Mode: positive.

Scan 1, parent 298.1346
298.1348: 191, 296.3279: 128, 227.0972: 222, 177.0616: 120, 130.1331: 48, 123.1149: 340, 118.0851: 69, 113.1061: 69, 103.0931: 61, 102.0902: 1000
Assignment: Small ions: 118.0851 C5H12NO2+, 113.1061 C6H13N2+. Elutes at 346 s. CE 21.

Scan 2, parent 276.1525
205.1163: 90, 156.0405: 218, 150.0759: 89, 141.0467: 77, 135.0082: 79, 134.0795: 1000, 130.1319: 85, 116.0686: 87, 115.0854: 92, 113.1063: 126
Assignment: Small ions: 134.0795 C5H12NO3+, 130.1319 C6H16N3+, 115.0854 C5H11N2O+, 113.1063 C6H13N2+. Elutes at 352 s. CE 20.

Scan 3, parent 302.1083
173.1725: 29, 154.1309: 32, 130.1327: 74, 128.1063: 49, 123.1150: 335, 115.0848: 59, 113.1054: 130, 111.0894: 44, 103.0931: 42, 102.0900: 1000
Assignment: Small ions: 130.1327 C6H16N3+, 123.1150 C9H15+, 115.0848 C5H11N2O+. Tentative formulas, best first: C11H20N5OS2+ (score 0.31, explains 62%). The spectrum may be mixed. Elutes at 338 s. CE 21.7.

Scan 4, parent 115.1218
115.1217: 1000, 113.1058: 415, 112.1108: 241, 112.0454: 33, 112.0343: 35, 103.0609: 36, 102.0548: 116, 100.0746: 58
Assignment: Ion C6H15N2+, likely [M+H]+ of C6H14N2; structure open. Elutes at 340 s. CE 7.

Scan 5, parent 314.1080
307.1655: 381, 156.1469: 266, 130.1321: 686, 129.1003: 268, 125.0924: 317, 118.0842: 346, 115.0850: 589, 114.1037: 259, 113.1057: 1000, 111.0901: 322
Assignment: Small ions: 130.1321 C6H16N3+, 115.0850 C5H11N2O+, 113.1057 C6H13N2+, 111.0901 C6H11N2+. Elutes at 345 s. CE 23.

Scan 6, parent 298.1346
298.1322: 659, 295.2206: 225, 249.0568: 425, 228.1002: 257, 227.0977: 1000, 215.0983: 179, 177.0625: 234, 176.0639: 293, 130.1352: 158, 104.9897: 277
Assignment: Unassigned. Elutes at 371 s. CE 21.

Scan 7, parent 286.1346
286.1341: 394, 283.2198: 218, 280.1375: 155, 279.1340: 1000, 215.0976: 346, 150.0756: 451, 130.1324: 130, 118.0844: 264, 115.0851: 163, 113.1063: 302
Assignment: Small ions: 130.1324 C6H16N3+, 118.0844 C5H12NO2+, 115.0851 C5H11N2O+, 113.1063 C6H13N2+. Elutes at 343 s. CE 20.

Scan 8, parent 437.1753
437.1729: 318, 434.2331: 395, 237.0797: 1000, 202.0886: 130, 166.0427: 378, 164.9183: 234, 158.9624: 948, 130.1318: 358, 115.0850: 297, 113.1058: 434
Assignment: Small ions: 115.0850 C5H11N2O+, 113.1058 C6H13N2+. Elutes at 377 s. CE 33.

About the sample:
Organism or sample type: Homo sapiens
MS platform: Agilent 6550 QTOF
This injection: material: follicular fluid; method: HILIC positive mode; sample source: Follicular fluid; fertility status: Control
Data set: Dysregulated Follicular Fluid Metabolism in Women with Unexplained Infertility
